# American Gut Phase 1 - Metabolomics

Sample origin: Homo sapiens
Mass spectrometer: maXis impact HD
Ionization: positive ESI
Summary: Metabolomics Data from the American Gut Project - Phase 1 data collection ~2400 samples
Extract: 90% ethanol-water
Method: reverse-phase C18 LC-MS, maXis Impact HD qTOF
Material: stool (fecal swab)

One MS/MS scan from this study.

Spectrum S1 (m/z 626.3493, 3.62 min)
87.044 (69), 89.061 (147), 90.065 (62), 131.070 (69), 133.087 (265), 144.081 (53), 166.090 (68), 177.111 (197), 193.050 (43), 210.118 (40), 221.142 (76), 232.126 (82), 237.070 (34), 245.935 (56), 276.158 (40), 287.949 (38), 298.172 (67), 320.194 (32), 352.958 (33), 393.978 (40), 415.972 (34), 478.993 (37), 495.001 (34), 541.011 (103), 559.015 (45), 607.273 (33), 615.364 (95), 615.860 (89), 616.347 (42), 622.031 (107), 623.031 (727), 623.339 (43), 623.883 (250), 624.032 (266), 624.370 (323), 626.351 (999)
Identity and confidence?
Best ion formula, uncertain: C30H53NNaO11+. Another ion of the same compound would help confirm this. Much of the strong signal is not assigned to this ion.
